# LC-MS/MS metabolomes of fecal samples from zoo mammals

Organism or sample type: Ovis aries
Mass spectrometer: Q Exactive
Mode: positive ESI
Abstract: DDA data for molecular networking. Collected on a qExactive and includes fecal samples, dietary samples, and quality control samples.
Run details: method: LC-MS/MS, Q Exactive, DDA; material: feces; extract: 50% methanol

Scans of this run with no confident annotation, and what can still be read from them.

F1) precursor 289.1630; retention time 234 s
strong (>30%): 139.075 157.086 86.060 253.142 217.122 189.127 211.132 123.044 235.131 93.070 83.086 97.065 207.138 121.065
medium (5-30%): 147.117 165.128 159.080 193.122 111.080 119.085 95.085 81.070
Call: Ion formula probably C14H25O6+.
Peak formulas, by exact mass: 81.070 C6H9+; 83.086 C6H11+; 93.070 C7H9+ (loss of C7H16O6); 95.085 C7H11+ (loss of C7H14O6); 97.065 C6H9O+ (loss of C8H16O5); 111.080 C7H11O+ (loss of C7H14O5); 119.085 C9H11+ (loss of C5H14O6); 121.065 C8H9O+ (loss of C6H16O5); 123.044 C7H7O2+ (loss of C7H18O4); 139.075 C8H11O2+ (loss of C6H14O4); 147.117 C11H15+ (loss of C3H10O6); 157.086 C8H13O3+ (loss of C6H12O3); 159.080 C11H11O+ (loss of C3H14O5); 165.128 C11H17O+ (loss of C3H8O5); 189.127 C13H17O+ (loss of CH8O5); 193.122 C12H17O2+ (loss of C2H8O4); 207.138 C13H19O2+ (loss of CH6O4); 211.132 C12H19O3+ (loss of C2H6O3); 217.122 C14H17O2+ (loss of H8O4); 253.142 C14H21O4+ (loss of 2 H2O)
Candidates for C14H24O6 [M+H]+, with the chance of each: 0.26 3,10-dihydroxy-4,9-dimethyldodec-6-enedioic acid, CC(CC=CCC(C)C(O)CC(=O)O)C(O)CC(=O)O; 0.74 none of these

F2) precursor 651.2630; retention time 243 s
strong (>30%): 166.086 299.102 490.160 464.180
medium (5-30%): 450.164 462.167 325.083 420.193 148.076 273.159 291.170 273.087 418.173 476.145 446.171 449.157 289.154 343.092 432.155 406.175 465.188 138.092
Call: Fragments with one fitting formula: 166.086 C9H12NO2+, 138.092 C8H12NO+. Formula: undetermined. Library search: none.

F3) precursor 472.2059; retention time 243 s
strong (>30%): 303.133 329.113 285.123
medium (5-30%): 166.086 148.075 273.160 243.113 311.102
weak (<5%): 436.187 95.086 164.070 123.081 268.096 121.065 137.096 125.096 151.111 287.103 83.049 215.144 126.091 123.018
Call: Ion formula probably C24H30N3O7+.
Peak formulas, by exact mass: 148.075 C9H10NO+; 166.086 C9H12NO2+; 243.113 C14H15N2O2+; 273.160 C16H21N2O2+ (loss of C8H9NO5); 285.123 C16H17N2O3+ (loss of C8H13NO4); 303.133 C16H19N2O4+ (loss of C8H11NO3); 311.102 C17H15N2O4+ (loss of C7H15NO3); 329.113 C17H17N2O5+ (loss of C7H13NO2)

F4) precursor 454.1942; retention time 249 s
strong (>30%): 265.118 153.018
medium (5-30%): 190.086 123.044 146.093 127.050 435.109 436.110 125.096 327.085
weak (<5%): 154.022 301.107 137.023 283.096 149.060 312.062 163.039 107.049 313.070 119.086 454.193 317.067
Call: Fragments with one fitting formula: 146.093 C5H12N3O2+, 127.050 C5H7N2O2+, 125.096 C8H13O+, 123.044 C7H7O2+. Formula candidates: C24H28N3O6+ 0.26. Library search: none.

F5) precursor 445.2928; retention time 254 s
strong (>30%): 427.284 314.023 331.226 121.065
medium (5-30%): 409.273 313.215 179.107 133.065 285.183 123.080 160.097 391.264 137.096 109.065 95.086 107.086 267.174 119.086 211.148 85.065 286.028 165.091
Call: Likely formula C27H40O5 ([M+H]+, ion C27H41O5+).
Peak formulas, by exact mass: 85.065 C5H9O+; 95.086 C7H11+; 107.086 C8H11+; 109.065 C7H9O+; 119.086 C9H11+; 121.065 C8H9O+; 123.080 C8H11O+; 133.065 C9H9O+; 137.096 C9H13O+; 165.091 C10H13O2+; 179.107 C11H15O2+; 211.148 C16H19+; 267.174 C19H23O+ (loss of C8H18O4); 313.215 C21H29O2+ (loss of C6H12O3); 331.226 C21H31O3+ (loss of C6H10O2); 391.264 C27H35O2+ (loss of 3 H2O); 409.273 C27H37O3+ (loss of 2 H2O); 427.284 C27H39O4+ (loss of H2O)

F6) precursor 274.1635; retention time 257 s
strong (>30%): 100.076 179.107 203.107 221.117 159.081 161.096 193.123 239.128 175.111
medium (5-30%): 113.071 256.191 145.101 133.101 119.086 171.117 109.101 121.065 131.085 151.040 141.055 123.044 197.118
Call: Ion formula probably C13H24NO5+.
Peak formulas, by exact mass: 109.101 C8H13+ (loss of C5H11NO5); 119.086 C9H11+ (loss of C4H13NO5); 121.065 C8H9O+ (loss of C5H15NO4); 123.044 C7H7O2+ (loss of C6H17NO3); 131.085 C10H11+ (loss of C3H13NO5); 133.101 C10H13+ (loss of C3H11NO5); 141.055 C7H9O3+ (loss of C6H15NO2); 145.101 C11H13+ (loss of C2H11NO5); 159.081 C11H11O+ (loss of C2H13NO4); 161.096 C11H13O+ (loss of C2H11NO4); 175.111 C12H15O+ (loss of CH9NO4); 179.107 C11H15O2+ (loss of C2H9NO3); 193.123 C12H17O2+ (loss of CH7NO3); 197.118 C11H17O3+ (loss of C2H7NO2); 203.107 C13H15O2+ (loss of H9NO3); 221.117 C13H17O3+ (loss of 2 H2O + NH3); 239.128 C13H19O4+ (loss of H2O + NH3)

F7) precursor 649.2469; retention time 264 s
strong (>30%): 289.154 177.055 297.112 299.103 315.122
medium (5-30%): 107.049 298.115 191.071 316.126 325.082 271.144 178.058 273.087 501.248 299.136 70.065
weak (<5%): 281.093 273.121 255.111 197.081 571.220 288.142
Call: Fragments with one fitting formula: 107.049 C7H7O+, 70.065 C4H8N+. Formula: undetermined. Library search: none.

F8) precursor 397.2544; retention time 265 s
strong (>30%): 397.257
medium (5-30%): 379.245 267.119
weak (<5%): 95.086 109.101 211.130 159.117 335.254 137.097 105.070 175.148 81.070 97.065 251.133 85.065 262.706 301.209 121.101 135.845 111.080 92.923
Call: Ion formula probably C20H38NaO6+.
Peak formulas, by exact mass: 81.070 C6H9+; 85.065 C5H9O+; 95.086 C7H11+; 97.065 C6H9O+; 105.070 C8H9+; 109.101 C8H13+; 111.080 C7H11O+; 121.101 C9H13+; 159.117 C12H15+; 175.148 C13H19+; 211.130 C10H20NaO3+ (loss of C10H18O3); 267.119 C12H20NaO5+ (loss of C8H18O); 335.254 C19H36NaO3+ (loss of CH2O3); 379.245 C20H36NaO5+ (loss of H2O); 397.257 precursor

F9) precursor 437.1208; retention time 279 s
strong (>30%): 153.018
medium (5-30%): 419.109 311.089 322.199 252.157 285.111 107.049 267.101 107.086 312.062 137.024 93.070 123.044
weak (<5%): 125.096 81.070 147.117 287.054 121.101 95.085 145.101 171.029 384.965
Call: Likely formula C24H20O8 ([M+H]+, ion C24H21O8+). A better scan would help confirm this.
Peak formulas, by exact mass: 81.070 C6H9+; 93.070 C7H9+; 95.085 C7H11+; 107.049 C7H7O+; 107.086 C8H11+; 121.101 C9H13+; 123.044 C7H7O2+; 125.096 C8H13O+; 137.024 C7H5O3+; 145.101 C11H13+; 153.018 C7H5O4+; 267.101 C17H15O3+ (loss of C7H6O5); 285.111 C17H17O4+ (loss of C7H4O4); 287.054 C15H11O6+ (loss of C9H10O2)

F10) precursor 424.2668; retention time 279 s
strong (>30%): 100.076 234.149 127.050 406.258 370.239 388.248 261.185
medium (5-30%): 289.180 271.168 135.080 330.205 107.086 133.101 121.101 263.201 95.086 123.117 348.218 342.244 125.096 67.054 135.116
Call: Ion formula probably C23H38NO6+.
Peak formulas, by exact mass: 67.054 C5H7+; 95.086 C7H11+; 100.076 C5H10NO+; 107.086 C8H11+; 121.101 C9H13+; 123.117 C9H15+; 125.096 C8H13O+; 133.101 C10H13+; 135.080 C9H11O+; 135.116 C10H15+; 234.149 C14H20NO2+ (loss of C9H18O4); 261.185 C17H25O2+ (loss of C6H13NO4); 263.201 C17H27O2+ (loss of C6H11NO4); 289.180 C18H25O3+ (loss of C5H13NO3); 330.205 C20H28NO3+ (loss of C3H10O3); 342.244 C22H32NO2+ (loss of CH6O4); 348.218 C20H30NO4+ (loss of C3H8O2); 388.248 C23H34NO4+ (loss of 2 H2O); 406.258 C23H36NO5+ (loss of H2O)

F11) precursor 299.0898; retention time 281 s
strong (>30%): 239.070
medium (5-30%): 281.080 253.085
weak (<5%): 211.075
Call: Likely formula C17H14O5 ([M+H]+, ion C17H15O5+).
Peak formulas, by exact mass: 239.070 C15H11O3+ (loss of C2H4O2); 253.085 C16H13O3+ (loss of CH2O2); 281.080 C17H13O4+ (loss of H2O)
Candidates for C17H14O5 [M+H]+, with the chance of each: 0.13 3-(1,8-dihydroxy-9-oxo-10H-anthracen-2-yl)propanoic acid, O=C(O)CCc1ccc2c(c1O)C(=O)c1c(O)cccc1C2; 0.87 none of these

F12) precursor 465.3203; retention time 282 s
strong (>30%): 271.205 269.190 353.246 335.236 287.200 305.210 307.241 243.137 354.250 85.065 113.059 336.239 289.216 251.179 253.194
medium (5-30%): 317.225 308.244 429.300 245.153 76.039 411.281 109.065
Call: Likely formula C27H44O6 ([M+H]+, ion C27H45O6+). A better scan would help confirm this.
Peak formulas, by exact mass: 85.065 C5H9O+; 109.065 C7H9O+; 113.059 C6H9O2+; 243.137 C16H19O2+; 245.153 C16H21O2+; 251.179 C19H23+; 253.194 C19H25+; 271.205 C19H27O+ (loss of C8H18O5); 287.200 C19H27O2+ (loss of C8H18O4); 289.216 C19H29O2+ (loss of C8H16O4); 305.210 C19H29O3+ (loss of C8H16O3); 335.236 C24H31O+ (loss of C3H14O5); 353.246 C24H33O2+ (loss of C3H12O4); 429.300 C27H41O4+ (loss of 2 H2O)

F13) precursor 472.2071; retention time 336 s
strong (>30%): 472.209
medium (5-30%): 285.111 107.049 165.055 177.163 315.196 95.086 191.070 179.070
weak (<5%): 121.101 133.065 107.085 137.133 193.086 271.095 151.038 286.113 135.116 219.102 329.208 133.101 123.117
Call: Fragments with one fitting formula: 137.133 C10H17+, 135.116 C10H15+, 133.101 C10H13+, 123.117 C9H15+, 121.101 C9H13+, 107.085 C8H11+, 107.049 C7H7O+, 95.086 C7H11+. Formula: undetermined. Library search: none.

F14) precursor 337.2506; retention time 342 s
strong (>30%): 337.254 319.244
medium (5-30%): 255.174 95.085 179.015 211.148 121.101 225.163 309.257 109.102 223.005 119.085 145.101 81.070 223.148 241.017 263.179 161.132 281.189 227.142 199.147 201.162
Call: Ion formula probably C24H33O+.
Peak formulas, by exact mass: 81.070 C6H9+; 95.085 C7H11+; 109.102 C8H13+; 119.085 C9H11+; 121.101 C9H13+; 145.101 C11H13+ (loss of C13H20O); 161.132 C12H17+ (loss of C12H16O); 199.147 C15H19+ (loss of C9H14O); 211.148 C16H19+ (loss of C8H14O); 223.148 C17H19+ (loss of C7H14O); 225.163 C17H21+ (loss of C7H12O); 227.142 C16H19O+ (loss of C8H14); 255.174 C18H23O+ (loss of C6H10); 263.179 C20H23+ (loss of C4H10O); 281.189 C20H25O+ (loss of C4H8); 309.257 C23H33+ (loss of CO); 337.254 precursor

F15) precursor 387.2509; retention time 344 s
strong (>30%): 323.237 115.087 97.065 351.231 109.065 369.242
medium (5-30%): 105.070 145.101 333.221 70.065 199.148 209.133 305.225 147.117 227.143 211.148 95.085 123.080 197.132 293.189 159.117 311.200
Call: Precursor loses H2O to 369.242, 2 H2O to 351.231, 3 H2O to 333.221, CH2O2 + H2O to 323.237. Fragments with one fitting formula: 159.117 C12H15+, 147.117 C11H15+, 145.101 C11H13+, 123.080 C8H11O+, 115.087 C5H11N2O+, 109.065 C7H9O+, 105.070 C8H9+, 97.065 C6H9O+, 95.085 C7H11+, 70.065 C4H8N+. Often a marker: 70.065 (proline immonium); isomers are possible. Formula: undetermined. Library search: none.

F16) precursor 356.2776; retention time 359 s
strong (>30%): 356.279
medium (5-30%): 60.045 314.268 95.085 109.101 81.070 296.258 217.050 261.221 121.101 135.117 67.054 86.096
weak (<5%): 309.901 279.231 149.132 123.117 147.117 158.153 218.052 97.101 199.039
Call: Likely formula C20H37NO4 ([M+H]+, ion C20H38NO4+).
Peak formulas, by exact mass: 60.045 C2H6NO+; 67.054 C5H7+; 81.070 C6H9+; 86.096 C5H12N+; 95.085 C7H11+; 97.101 C7H13+; 109.101 C8H13+; 121.101 C9H13+; 123.117 C9H15+; 135.117 C10H15+; 147.117 C11H15+; 149.132 C11H17+; 158.153 C9H20NO+ (loss of C11H18O3); 261.221 C18H29O+ (loss of C2H9NO3); 279.231 C18H31O2+ (loss of C2H7NO2); 296.258 C18H34NO2+ (loss of C2H4O2); 314.268 C18H36NO3+ (loss of C2H2O); 356.279 precursor

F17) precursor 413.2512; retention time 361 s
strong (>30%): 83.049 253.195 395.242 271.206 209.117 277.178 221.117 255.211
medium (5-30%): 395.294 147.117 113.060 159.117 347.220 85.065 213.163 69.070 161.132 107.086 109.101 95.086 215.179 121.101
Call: Ion formula C22H37O7+; adduct and structure open. A better scan would help confirm this.
Peak formulas, by exact mass: 69.070 C5H9+; 83.049 C5H7O+; 85.065 C5H9O+; 95.086 C7H11+; 107.086 C8H11+; 109.101 C8H13+; 113.060 C6H9O2+; 121.101 C9H13+; 147.117 C11H15+; 159.117 C12H15+; 161.132 C12H17+; 209.117 C12H17O3+; 213.163 C16H21+; 215.179 C16H23+ (loss of C6H14O7); 221.117 C13H17O3+ (loss of C9H20O4); 253.195 C19H25+ (loss of C3H12O7); 255.211 C19H27+ (loss of C3H10O7); 271.206 C19H27O+ (loss of C3H10O6); 395.242 C22H35O6+ (loss of H2O)

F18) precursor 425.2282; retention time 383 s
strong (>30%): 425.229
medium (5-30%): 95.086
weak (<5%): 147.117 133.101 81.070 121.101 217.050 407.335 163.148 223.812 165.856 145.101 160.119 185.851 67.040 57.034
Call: Likely formula C24H34O5 ([M+Na]+, ion C24H34NaO5+).
Peak formulas, by exact mass: 57.034 C3H5O+; 81.070 C6H9+; 95.086 C7H11+; 121.101 C9H13+; 133.101 C10H13+; 145.101 C11H13+; 147.117 C11H15+; 163.148 C12H19+; 217.050 C12H9O4+; 425.229 precursor

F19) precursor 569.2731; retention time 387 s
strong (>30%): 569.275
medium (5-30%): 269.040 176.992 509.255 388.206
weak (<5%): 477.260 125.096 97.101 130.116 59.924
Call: Precursor loses C2H4O2 to 509.255. Fragments with one fitting formula: 125.096 C8H13O+, 97.101 C7H13+. Formula: undetermined. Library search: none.

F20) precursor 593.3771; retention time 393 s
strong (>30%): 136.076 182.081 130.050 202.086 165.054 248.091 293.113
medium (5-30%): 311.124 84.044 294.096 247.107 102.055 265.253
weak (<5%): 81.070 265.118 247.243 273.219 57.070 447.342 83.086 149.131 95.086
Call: Ion formula probably C32H53N2O8+.
Peak formulas, by exact mass: 84.044 C4H6NO+; 102.055 C4H8NO2+; 130.050 C5H8NO3+; 136.076 C8H10NO+; 165.054 C9H9O3+; 182.081 C9H12NO3+; 202.086 C12H12NO2+; 247.107 C13H15N2O3+; 248.091 C13H14NO4+; 265.253 C18H33O+; 293.113 C14H17N2O5+; 294.096 C14H16NO6+; 311.124 C14H19N2O6+

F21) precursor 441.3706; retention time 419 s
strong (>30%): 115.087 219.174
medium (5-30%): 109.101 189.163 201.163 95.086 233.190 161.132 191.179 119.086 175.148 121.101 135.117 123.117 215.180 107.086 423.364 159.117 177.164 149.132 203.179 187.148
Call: Ion formula C30H49O2+; adduct and structure open. Likely class: Prenol lipids.
Peak formulas, by exact mass: 95.086 C7H11+; 107.086 C8H11+; 109.101 C8H13+; 119.086 C9H11+; 121.101 C9H13+; 123.117 C9H15+; 135.117 C10H15+; 149.132 C11H17+; 159.117 C12H15+; 161.132 C12H17+; 175.148 C13H19+; 177.164 C13H21+; 187.148 C14H19+; 189.163 C14H21+; 191.179 C14H23+; 201.163 C15H21+; 203.179 C15H23+; 215.180 C16H23+; 219.174 C15H23O+; 233.190 C16H25O+
Candidates for C30H48O2 [M+H]+, with the chance of each: 0.12 Soyaspongenol C, CC1(C)C=CC2(C)CCC3(C)C(=CCC4C5(C)CCC(O)C(C)(CO)C5CCC43C)C2C1; 0.88 none of these

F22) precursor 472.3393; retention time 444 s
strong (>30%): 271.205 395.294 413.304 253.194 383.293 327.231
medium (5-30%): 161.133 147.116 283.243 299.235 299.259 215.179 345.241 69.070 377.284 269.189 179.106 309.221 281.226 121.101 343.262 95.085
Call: Ion formula probably C29H46NO4+. This ion alone may not settle the call.
Peak formulas, by exact mass: 69.070 C5H9+; 95.085 C7H11+; 121.101 C9H13+; 147.116 C11H15+; 161.133 C12H17+; 179.106 C11H15O2+; 215.179 C16H23+; 253.194 C19H25+; 269.189 C19H25O+; 271.205 C19H27O+; 281.226 C21H29+ (loss of C8H17NO4); 283.243 C21H31+ (loss of C8H15NO4); 309.221 C22H29O+ (loss of C7H17NO3); 327.231 C22H31O2+ (loss of C7H15NO2); 343.262 C23H35O2+ (loss of C6H11NO2); 345.241 C22H33O3+ (loss of C7H13NO); 377.284 C27H37O+ (loss of C2H9NO3); 395.294 C27H39O2+ (loss of C2H7NO2); 413.304 C27H41O3+ (loss of C2H5NO)
